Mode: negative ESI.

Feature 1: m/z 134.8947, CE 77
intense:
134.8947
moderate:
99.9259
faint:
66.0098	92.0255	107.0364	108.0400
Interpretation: No confident formula. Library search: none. The spectrum may be mixed. Retention 216 s.

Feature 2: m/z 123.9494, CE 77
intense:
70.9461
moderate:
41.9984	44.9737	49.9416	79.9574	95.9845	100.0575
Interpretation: Reads as inorganic or metal-containing ion. (p = 0.80). Retention 216 s.

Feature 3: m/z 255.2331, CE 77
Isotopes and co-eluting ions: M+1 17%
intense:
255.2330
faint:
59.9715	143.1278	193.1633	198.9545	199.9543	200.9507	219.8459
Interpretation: Tentative composition C16H31O2-. A better scan would help confirm this. Retention 217 s.

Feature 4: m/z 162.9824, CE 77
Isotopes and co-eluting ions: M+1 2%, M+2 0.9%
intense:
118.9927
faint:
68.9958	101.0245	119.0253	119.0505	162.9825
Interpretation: [M-H]- of C3HF5O2; a weak lead is PFPrA, O=C(O)C(F)(F)C(F)(F)F or something close to it. Class: Alkyl halides. (p = 0.54). Retention 218 s.
Assigned peaks: 118.9927 C2F5- (loss of CO2); 162.9825 C3F5O2- (precursor)
Chance of each structure for C3HF5O2 [M-H]-: 0.48 PFPrA, O=C(O)C(F)(F)C(F)(F)F; 0.52 something else

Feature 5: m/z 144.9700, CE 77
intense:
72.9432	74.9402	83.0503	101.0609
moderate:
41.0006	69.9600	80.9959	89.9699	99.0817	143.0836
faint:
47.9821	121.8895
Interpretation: Reads as inorganic or metal-containing ion. A better scan would help confirm this. (p = 0.78). Retention 219 s.

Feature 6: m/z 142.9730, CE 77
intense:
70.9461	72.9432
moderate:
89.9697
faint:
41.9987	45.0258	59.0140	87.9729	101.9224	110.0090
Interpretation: Reads as inorganic or metal-containing ion. (p = 0.80). Retention 219 s.

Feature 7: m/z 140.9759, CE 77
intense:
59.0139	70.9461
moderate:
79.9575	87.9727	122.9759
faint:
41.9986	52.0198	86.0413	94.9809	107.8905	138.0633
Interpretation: Reads as inorganic or metal-containing ion. (p = 0.80). Retention 219 s.

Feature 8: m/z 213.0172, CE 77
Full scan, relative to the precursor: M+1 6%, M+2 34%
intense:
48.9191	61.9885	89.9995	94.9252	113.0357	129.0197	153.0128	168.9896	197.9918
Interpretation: Composition C6H10ClO6-; not identified further. A better scan would help confirm this. Much of the strong signal is not assigned to this ion. Retention 222 s.

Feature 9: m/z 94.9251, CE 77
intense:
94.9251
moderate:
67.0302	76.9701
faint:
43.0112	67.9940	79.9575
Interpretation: Reads as inorganic or metal-containing ion. (p = 0.80). Retention 223 s.

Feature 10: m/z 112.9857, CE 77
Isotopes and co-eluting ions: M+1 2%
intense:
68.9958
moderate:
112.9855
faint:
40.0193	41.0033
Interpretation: [M-H]- of C2HF3O2, probably Trifluoroacetic acid, O=C(O)C(F)(F)F. Class: Carboxylic acids and derivatives. (p = 0.82). Retention 223 s.
Assigned peaks: 68.9958 CF3- (loss of CO2); 112.9855 C2F3O2- (precursor)
Chance of each structure for C2HF3O2 [M-H]-: 0.82 Trifluoroacetic acid, O=C(O)C(F)(F)F; 0.18 something else

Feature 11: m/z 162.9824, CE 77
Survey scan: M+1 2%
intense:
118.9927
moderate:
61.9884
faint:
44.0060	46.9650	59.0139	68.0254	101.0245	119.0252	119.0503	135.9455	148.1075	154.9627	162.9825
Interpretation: Tentative composition C3F5O2-. (p = 0.87). Retention 223 s.
Assigned peaks: 118.9927 C2F5- (loss of CO2); 162.9825 C3F5O2- (precursor)

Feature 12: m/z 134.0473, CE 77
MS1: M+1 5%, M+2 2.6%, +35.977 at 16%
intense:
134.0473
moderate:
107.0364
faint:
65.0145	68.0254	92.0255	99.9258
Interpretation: [M-H]- of C5H5N5, probably Adenine, Nc1nc[nH]c2ncnc1-2. (p = 0.75). Retention 223 s.
Assigned peaks: 65.0145 C3HN2- (loss of C2H3N3); 92.0255 C4H2N3- (loss of CH2N2); 107.0364 C4H3N4- (loss of HCN); 134.0473 C5H4N5- (precursor)
Chance of each structure for C5H5N5 [M-H]-: 0.75 Adenine, Nc1nc[nH]c2ncnc1-2; 0.25 something else

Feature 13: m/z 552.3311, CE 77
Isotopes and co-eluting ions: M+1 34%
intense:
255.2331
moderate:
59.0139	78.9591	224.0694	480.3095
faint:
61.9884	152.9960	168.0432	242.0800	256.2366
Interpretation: Tentatively the lipid PC 18:0;O (C26H52NO9P, [M-H]-). (p = 0.75). Retention 225 s.
Assigned peaks: 59.0139 C2H3O2-; 78.9591 O3P-; 224.0694 C7H15NO5P-; 255.2331 C16H31O2-; 480.3095 C23H47NO7P- (loss of C3H4O2)

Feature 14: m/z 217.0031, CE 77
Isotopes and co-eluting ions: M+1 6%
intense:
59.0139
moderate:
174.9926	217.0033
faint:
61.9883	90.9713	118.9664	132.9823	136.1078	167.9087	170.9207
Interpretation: Mass differences fit C2H2O to 174.9926. By mass alone: 59.0139 C2H3O2-. No confident formula. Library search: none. Retention 225 s.

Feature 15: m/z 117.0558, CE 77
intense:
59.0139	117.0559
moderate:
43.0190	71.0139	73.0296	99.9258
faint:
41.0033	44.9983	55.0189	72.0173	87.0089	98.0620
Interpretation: [M-H]- of C5H10O3; best candidate, uncertain: 3-hydroxyisovaleric acid, CC(C)(O)CC(=O)O. (p = 0.67) The spectrum may be mixed. Retention 226 s.
Assigned peaks: 41.0033 C2HO- (loss of C3H8O2); 43.0190 C2H3O- (loss of C3H6O2); 59.0139 C2H3O2- (loss of C3H6O); 71.0139 C3H3O2- (loss of C2H6O); 73.0296 C3H5O2- (loss of C2H4O); 117.0559 C5H9O3- (precursor)
Chance of each structure for C5H10O3 [M-H]-: 0.67 3-hydroxyisovaleric acid, CC(C)(O)CC(=O)O; 0.05 3-hydroxypentanoic acid, CCC(O)CC(=O)O; 0.28 something else

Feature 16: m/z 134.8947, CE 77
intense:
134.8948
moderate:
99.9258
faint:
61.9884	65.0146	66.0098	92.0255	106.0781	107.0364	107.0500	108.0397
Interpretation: No confident formula. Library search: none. Retention 226 s.

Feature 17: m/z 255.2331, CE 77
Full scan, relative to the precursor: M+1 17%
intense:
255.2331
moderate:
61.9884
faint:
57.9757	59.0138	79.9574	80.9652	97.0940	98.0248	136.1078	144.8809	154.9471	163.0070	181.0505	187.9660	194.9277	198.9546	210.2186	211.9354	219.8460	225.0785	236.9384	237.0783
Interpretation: Tentative composition C16H31O2-. Retention 227 s.

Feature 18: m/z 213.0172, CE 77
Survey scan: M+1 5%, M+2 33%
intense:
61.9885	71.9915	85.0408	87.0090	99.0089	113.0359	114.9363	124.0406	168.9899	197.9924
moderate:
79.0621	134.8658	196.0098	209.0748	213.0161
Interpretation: Composition C6H10ClO6-; not identified further. A better scan would help confirm this. Much of the strong signal is not assigned to this ion. Retention 227 s.

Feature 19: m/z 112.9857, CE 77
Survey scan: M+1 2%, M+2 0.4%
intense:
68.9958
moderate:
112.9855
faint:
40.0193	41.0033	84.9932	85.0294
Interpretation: [M-H]- of C2HF3O2, probably Trifluoroacetic acid, O=C(O)C(F)(F)F. Class: Carboxylic acids and derivatives. A better scan would help confirm this. (p = 0.78). Retention 228 s.
Assigned peaks: 68.9958 CF3- (loss of CO2); 112.9855 C2F3O2- (precursor)
Chance of each structure for C2HF3O2 [M-H]-: 0.78 Trifluoroacetic acid, O=C(O)C(F)(F)F; 0.22 something else

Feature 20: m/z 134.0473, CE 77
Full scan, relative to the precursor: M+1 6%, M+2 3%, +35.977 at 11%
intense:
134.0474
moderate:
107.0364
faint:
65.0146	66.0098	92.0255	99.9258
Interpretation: [M-H]- of C5H5N5, probably Adenine, Nc1nc[nH]c2ncnc1-2. (p = 0.75). Retention 228 s.
Assigned peaks: 65.0146 C3HN2- (loss of C2H3N3); 92.0255 C4H2N3- (loss of CH2N2); 107.0364 C4H3N4- (loss of HCN); 134.0474 C5H4N5- (precursor)
Chance of each structure for C5H5N5 [M-H]-: 0.75 Adenine, Nc1nc[nH]c2ncnc1-2; 0.25 something else

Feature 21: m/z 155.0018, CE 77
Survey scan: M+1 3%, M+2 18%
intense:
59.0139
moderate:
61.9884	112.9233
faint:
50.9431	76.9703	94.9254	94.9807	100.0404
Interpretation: Tentative composition C3H7O5S-. A better scan would help confirm this. (p = 0.82). Retention 229 s.
Assigned peaks: 59.0139 C2H3O2- (loss of CH4O3S); 76.9703 CHO2S- (loss of C2H6O3); 94.9807 CH3O3S- (loss of C2H4O2)

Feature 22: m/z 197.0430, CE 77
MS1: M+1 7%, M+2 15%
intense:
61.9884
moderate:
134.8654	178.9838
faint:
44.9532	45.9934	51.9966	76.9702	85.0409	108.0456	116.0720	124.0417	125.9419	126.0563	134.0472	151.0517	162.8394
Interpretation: Tentative composition C7H10NaO5-. This ion alone may not settle the call. Much of the strong signal is not assigned to this ion. Retention 229 s.

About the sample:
Sample origin: Mus musculus
Acquired on: Thermo orbitrap exploris 240
Treatment: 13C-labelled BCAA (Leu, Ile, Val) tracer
Material: differentiated brown adipocytes
Time: 2 h
Genotype: control (empty vector)
This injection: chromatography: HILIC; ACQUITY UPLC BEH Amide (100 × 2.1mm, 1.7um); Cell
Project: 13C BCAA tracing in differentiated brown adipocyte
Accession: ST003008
